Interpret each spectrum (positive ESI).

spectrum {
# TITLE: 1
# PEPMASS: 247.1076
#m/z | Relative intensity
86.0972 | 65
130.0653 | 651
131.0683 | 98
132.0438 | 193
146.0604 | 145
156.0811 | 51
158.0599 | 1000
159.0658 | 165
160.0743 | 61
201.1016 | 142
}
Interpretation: Likely formula C13H14N2O3 ([M+H]+, ion C13H15N2O3+). Retention 0.7 min.
Chance of each structure for C13H14N2O3 [M+H]+: CC1NC(C(=O)O)CC12C(=O)Nc1ccccc12 (in silico), p=15%; CC1NC(C)C2(OC1=O)C(=O)Nc1ccccc12 (in silico), p=3%; something else, p=82%
Peaks: 130.0653 C9H8N+ (loss of C4H7NO3); 132.0438 C8H6NO+ (loss of C5H9NO2); 146.0604 C9H8NO+ (loss of C4H7NO2); 156.0811 C11H10N+ (loss of C2H5NO3); 158.0599 C10H8NO+ (loss of C3H7NO2); 201.1016 C12H13N2O+ (loss of CH2O2)

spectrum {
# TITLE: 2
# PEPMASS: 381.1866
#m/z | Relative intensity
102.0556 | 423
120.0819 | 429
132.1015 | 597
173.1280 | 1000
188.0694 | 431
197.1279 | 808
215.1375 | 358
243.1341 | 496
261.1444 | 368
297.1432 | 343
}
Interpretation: Likely formula C15H28N2O9 ([M+H]+, ion C15H29N2O9+). This scan alone may not settle the call. Retention 0.8 min.
Peaks: 102.0556 C4H8NO2+; 132.1015 C6H14NO2+; 173.1280 C8H17N2O2+; 197.1279 C10H17N2O2+ (loss of C5H12O7); 243.1341 C11H19N2O4+ (loss of C4H10O5); 261.1444 C11H21N2O5+ (loss of C4H8O4); 297.1432 C14H21N2O5+ (loss of CH8O4)

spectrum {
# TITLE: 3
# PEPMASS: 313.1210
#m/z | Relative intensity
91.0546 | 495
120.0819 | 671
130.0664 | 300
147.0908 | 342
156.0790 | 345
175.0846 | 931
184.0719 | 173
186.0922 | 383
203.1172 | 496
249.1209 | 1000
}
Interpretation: Best ion formula, uncertain: C14H21N2O4S+. Retention 0.9 min.
Chance of each structure for C14H20N2O4S [M+H]+: CS(=O)CCC(NC(=O)C(N)Cc1ccccc1)C(=O)O, p=12%; CS(=O)CCC(N)C(=O)NC(Cc1ccccc1)C(=O)O (in silico), p=12%; something else, p=76%
Peaks: 91.0546 C7H7+; 147.0908 C9H11N2+ (loss of C5H10O4S); 186.0922 C12H12NO+ (loss of C2H9NO3S); 203.1172 C12H15N2O+ (loss of C2H6O3S)

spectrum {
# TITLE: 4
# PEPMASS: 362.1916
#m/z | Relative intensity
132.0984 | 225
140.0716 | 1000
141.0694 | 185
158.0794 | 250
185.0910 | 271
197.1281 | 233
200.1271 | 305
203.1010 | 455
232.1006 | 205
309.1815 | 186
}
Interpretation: By mass alone: 141.0694 C11H9+. Retention 1.0 min.

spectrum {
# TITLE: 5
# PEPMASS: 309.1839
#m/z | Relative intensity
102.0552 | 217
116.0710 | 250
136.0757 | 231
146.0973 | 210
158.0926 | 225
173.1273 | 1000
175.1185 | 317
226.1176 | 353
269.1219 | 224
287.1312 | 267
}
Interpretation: By mass alone: 116.0710 C5H10NO2+, 102.0552 C4H8NO2+. Retention 1.0 min.

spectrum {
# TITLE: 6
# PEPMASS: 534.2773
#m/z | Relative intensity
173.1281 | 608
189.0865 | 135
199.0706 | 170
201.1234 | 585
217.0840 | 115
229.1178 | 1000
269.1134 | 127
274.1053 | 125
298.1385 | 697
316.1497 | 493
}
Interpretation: Best ion formula, uncertain: C22H40N5O10+. Retention 1.1 min.
Chance of each structure: CC(NC(=O)OC(C)(C)C)C(=O)NC(CCC(=O)O)C(=O)NC(C(=O)NC(C=O)CC(=O)O)C(C)C as [M+NH4]+, p=8%; CC(C)C(NC(=O)C(CO)NC(=O)C(NC(=O)C(NC(=O)C(N)CCC(=O)O)C(C)C)C(C)O)C(=O)O as [M+H]+, p=4%; something else, p=88%
Peaks: 173.1281 C8H17N2O2+; 189.0865 C7H13N2O4+; 199.0706 C8H11N2O4+; 201.1234 C9H17N2O3+; 217.0840 C11H11N3O2+•; 229.1178 C10H17N2O4+; 269.1134 C12H17N2O5+; 298.1385 C13H20N3O5+; 316.1497 C13H22N3O6+

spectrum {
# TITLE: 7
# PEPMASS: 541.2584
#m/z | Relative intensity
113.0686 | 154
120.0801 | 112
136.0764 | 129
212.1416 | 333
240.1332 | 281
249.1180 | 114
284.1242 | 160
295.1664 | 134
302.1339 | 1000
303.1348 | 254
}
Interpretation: By mass alone: 120.0801 C8H10N+. Retention 1.3 min.

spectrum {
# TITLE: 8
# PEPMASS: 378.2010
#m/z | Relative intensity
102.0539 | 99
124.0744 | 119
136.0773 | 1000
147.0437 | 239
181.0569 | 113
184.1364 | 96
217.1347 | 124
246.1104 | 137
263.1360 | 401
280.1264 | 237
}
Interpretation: Best ion formula, uncertain: C19H28N3O5+. This scan alone may not settle the call. Much of the strong signal is not assigned to this ion. Retention 1.4 min.

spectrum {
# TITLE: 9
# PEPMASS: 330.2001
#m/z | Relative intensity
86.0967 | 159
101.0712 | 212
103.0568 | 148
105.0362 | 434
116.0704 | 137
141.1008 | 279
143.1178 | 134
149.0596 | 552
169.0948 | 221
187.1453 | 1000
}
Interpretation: By mass alone: 143.1178 C7H15N2O+, 116.0704 C5H10NO2+, 101.0712 C4H9N2O+, 86.0967 C5H12N+. Retention 1.6 min.

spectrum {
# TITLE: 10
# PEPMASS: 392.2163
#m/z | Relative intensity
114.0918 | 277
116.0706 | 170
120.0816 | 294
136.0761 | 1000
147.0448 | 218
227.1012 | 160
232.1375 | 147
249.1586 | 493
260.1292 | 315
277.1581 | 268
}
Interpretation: Likely formula C20H29N3O5 ([M+H]+, ion C20H30N3O5+). This scan alone may not settle the call. Retention 2.2 min.
Chance of each structure for C20H29N3O5 [M+H]+: Leu-Tyr-Pro, CC(C)CC(N)C(=O)NC(Cc1ccc(O)cc1)C(=O)N1CCCC1C(=O)O, p=5%; Ile-Tyr-Pro, CCC(C)C(N)C(=O)NC(Cc1ccc(O)cc1)C(=O)N1CCCC1C(=O)O, p=3%; Tyr-Ile-Pro, CCC(C)C(NC(=O)C(N)Cc1ccc(O)cc1)C(=O)N1CCCC1C(=O)O, p=3%; Tyr-Leu-Pro, CC(C)CC(NC(=O)C(N)Cc1ccc(O)cc1)C(=O)N1CCCC1C(=O)O, p=3%; something else, p=86%
Peaks: 114.0918 C6H12NO+; 116.0706 C5H10NO2+; 120.0816 C8H10N+; 136.0761 C8H10NO+; 147.0448 C9H7O2+; 260.1292 C15H18NO3+ (loss of C5H12N2O2); 277.1581 C18H19N3+•

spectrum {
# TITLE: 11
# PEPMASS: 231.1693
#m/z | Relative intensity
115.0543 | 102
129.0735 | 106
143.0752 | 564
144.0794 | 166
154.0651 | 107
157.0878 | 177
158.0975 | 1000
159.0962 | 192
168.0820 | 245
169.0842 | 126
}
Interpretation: Unassigned. Retention 2.2 min.

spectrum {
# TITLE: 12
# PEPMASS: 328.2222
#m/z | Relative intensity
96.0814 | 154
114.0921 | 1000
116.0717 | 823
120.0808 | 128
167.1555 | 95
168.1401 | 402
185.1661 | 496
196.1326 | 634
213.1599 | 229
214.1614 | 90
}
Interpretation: Composition C16H30N3O4+; not identified further. This scan alone may not settle the call. Retention 2.2 min.
Chance of each structure for C16H29N3O4 [M+H]+: Ile-Val-Pro, CCC(C)C(N)C(=O)NC(C(=O)N1CCCC1C(=O)O)C(C)C, p=17%; Leu-Val-Pro, CC(C)CC(N)C(=O)NC(C(=O)N1CCCC1C(=O)O)C(C)C, p=11%; Val-Ile-Pro, CCC(C)C(NC(=O)C(N)C(C)C)C(=O)N1CCCC1C(=O)O, p=9%; Val-Leu-Pro, CC(C)CC(NC(=O)C(N)C(C)C)C(=O)N1CCCC1C(=O)O, p=9%; something else, p=54%
Peaks: 96.0814 C6H10N+; 114.0921 C6H12NO+; 120.0808 C8H10N+; 196.1326 C11H18NO2+ (loss of C5H12N2O2); 213.1599 C11H21N2O2+ (loss of C5H9NO2)

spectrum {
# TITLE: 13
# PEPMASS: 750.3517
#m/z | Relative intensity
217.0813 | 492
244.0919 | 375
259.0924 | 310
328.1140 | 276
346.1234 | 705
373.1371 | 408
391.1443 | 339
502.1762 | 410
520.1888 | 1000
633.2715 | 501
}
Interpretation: No confident match or formula. Retention 2.7 min.

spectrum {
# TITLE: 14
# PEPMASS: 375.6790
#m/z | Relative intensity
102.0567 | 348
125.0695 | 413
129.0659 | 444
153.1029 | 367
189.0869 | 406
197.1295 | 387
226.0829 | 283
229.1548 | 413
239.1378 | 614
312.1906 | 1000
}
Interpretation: By mass alone: 153.1029 C8H13N2O+, 129.0659 C5H9N2O2+. Retention 2.7 min.

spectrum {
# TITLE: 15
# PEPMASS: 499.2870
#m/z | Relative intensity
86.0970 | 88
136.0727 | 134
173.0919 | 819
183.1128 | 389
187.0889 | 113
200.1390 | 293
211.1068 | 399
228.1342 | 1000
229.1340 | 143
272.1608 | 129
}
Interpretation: Best ion formula, uncertain: C22H39N6O7+. Retention 2.7 min.
Chance of each structure for C22H38N6O7 [M+H]+: CC(NC(=O)C(NC(=O)CNC(=O)C(N)C(C)C)C(C)C)C(=O)N1CCCC1C(=O)NCC(=O)O, p=21%; CCC(C)C1NC(=O)C(CCCN)NC(=O)C2CC(O)CN2C(=O)CNC(=O)C(C(C)O)NC1=O (in silico), p=3%; something else, p=76%
Peaks: 86.0970 C5H12N+; 173.0919 C7H13N2O3+; 183.1128 C9H15N2O2+; 200.1390 C9H18N3O2+; 228.1342 C10H18N3O3+; 229.1340 C14H17N2O+; 272.1608 C12H22N3O4+

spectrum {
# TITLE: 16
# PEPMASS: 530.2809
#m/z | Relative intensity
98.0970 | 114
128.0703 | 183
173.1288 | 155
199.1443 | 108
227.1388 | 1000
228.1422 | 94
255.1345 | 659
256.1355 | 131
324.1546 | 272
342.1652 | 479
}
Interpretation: By mass alone: 173.1288 C8H17N2O2+, 98.0970 C6H12N+. Retention 2.7 min.

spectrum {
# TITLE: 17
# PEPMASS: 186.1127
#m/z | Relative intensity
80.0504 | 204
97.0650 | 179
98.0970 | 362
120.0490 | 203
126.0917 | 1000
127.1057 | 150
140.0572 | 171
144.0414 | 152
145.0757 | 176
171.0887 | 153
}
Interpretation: Composition C9H16NO3+; not identified further. Retention 2.8 min.

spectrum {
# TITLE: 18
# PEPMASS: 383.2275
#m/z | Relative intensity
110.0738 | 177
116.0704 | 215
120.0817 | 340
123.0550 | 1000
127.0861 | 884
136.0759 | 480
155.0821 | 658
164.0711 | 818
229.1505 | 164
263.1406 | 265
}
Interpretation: By mass alone: 136.0759 C8H10NO+, 123.0550 C6H7N2O+, 116.0704 C5H10NO2+. Retention 3.0 min.

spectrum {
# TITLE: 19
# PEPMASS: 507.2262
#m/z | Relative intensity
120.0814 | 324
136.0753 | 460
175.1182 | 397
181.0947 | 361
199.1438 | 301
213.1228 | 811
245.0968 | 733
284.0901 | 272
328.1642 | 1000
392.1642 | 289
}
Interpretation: By mass alone: 120.0814 C8H10N+. Retention 3.2 min.

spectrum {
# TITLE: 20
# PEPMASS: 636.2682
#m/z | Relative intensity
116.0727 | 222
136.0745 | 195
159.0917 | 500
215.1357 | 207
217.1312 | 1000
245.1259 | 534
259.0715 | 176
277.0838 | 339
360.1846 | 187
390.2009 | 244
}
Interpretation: Likely formula C29H41N5O9S ([M+H]+, ion C29H42N5O9S+). Likely class: Polypeptides. This scan alone may not settle the call. Retention 3.3 min.
Chance of each structure for C29H41N5O9S [M+H]+: CS(=O)CCC(NC(=O)C(N)CCC(=O)O)C(=O)N1CCCC1C(=O)NC(Cc1ccccc1)C(=O)N1CCCC1C(=O)O (in silico), p=13%; something else, p=87%
Peaks: 136.0745 C6H8N4+•; 159.0917 C10H11N2+

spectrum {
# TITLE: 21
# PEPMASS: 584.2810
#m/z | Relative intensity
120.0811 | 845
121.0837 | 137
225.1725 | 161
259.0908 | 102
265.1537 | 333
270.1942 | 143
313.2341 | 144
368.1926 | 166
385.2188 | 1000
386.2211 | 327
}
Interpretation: By mass alone: 120.0811 C8H10N+. Retention 3.3 min.

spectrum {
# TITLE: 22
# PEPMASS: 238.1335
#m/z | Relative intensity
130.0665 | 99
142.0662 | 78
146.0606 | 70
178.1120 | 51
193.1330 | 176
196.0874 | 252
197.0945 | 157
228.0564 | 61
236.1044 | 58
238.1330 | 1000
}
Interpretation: Best ion formula, uncertain: C15H16N3+. Retention 3.4 min.

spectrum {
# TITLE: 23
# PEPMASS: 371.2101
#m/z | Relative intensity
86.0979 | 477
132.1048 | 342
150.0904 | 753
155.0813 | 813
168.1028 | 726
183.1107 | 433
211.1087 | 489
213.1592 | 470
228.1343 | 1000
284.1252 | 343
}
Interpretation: By mass alone: 155.0813 C7H11N2O2+. Retention 3.4 min.

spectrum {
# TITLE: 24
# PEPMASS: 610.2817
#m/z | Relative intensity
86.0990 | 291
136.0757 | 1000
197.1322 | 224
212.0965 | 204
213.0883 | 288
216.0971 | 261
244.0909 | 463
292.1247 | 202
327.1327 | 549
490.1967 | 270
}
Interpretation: By mass alone: 136.0757 C8H10NO+. Retention 3.4 min.

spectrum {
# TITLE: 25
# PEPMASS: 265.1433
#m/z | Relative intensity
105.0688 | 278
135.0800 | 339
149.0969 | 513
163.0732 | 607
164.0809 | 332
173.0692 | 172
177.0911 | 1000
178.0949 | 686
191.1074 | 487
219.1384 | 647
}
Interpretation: Composition C15H21O4+; not identified further. Retention 3.5 min.

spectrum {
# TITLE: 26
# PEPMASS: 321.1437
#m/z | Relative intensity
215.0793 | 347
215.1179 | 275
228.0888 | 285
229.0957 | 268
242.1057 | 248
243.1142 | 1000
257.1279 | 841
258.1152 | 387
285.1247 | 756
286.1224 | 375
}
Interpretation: Best ion formula, uncertain: C16H21N2O5+. This scan alone may not settle the call. Retention 3.5 min.

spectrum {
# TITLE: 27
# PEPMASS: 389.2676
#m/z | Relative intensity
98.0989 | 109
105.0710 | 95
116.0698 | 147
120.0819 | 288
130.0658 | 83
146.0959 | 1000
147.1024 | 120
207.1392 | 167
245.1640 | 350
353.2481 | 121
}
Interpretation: By mass alone: 146.0959 C10H12N+, 130.0658 C9H8N+. Retention 3.7 min.

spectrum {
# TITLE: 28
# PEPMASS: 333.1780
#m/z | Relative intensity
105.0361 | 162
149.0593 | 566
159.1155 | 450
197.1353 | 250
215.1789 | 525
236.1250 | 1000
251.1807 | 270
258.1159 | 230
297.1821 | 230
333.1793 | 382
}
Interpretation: Best ion formula, uncertain: C16H26N2NaO4+. Retention 3.8 min.
Peaks: 149.0593 C9H9O2+ (loss of C7H17N2NaO2); 236.1250 C11H19NNaO3+ (loss of C5H7NO); 297.1821 C15H25N2O4+ (loss of CHNa); 333.1793 C16H26N2NaO4+ precursor

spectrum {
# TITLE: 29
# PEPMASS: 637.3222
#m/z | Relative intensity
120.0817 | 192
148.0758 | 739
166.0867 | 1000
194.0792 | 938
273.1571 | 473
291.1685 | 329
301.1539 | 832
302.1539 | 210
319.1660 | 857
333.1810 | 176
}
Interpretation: Best ion formula, uncertain: C34H45N4O8+. Retention 3.8 min.
Peaks: 120.0817 C8H10N+; 148.0758 C9H10NO+; 166.0867 C9H12NO2+; 301.1539 C17H21N2O3+; 302.1539 C21H20NO+; 319.1660 C17H23N2O4+; 333.1810 C18H25N2O4+

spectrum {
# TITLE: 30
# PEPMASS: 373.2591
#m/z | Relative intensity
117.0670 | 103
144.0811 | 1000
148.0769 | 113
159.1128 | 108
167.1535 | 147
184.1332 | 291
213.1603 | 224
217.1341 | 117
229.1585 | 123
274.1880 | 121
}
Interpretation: Formula candidates: C21H33N4O2+, score 0.13. By mass alone: 167.1535 C10H19N2+, 159.1128 C7H15N2O2+, 144.0811 C10H10N+. Retention 3.9 min.

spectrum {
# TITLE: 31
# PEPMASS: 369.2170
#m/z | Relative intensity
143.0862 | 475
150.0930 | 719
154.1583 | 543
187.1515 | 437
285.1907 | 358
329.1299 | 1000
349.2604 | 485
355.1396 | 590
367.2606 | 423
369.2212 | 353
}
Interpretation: Best ion formula, uncertain: C22H29N2O3+. Much of the strong signal is not assigned to this ion. Retention 4.0 min.

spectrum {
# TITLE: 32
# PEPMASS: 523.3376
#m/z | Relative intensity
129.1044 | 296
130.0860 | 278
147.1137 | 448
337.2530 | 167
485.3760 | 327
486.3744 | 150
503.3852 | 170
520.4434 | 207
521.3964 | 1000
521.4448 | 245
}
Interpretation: Best ion formula, uncertain: C28H47N2O7+. Much of the strong signal is not assigned to this ion. Retention 4.2 min.

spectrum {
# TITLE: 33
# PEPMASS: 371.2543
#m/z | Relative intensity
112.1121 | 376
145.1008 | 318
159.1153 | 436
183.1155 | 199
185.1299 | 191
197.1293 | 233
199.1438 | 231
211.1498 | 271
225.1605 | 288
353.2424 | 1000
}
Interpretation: By mass alone: 145.1008 C11H13+, 112.1121 C7H14N+. Retention 4.2 min.

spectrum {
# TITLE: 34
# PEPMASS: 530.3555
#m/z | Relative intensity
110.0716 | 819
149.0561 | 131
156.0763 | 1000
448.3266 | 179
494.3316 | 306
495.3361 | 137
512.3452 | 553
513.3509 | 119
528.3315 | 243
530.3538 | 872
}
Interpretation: Best ion formula, uncertain: C28H49N3NaO5+. Retention 4.3 min.
Peaks: 110.0716 C5H8N3+; 149.0561 C4H9N2O4+; 156.0763 C6H10N3O2+; 512.3452 C28H47N3NaO4+ (loss of H2O); 530.3538 C28H49N3NaO5+ precursor

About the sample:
Source: Mus musculus
MS platform: impact
Study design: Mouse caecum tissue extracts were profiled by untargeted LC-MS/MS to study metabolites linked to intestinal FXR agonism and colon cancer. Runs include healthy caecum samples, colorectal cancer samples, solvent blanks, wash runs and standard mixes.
Sample metadata: material: caecum tissue; extract: methanol-water (1:1); method: C18 RP-UHPLC, Bruker Maxis Impact, positive ESI; health: healthy
Project: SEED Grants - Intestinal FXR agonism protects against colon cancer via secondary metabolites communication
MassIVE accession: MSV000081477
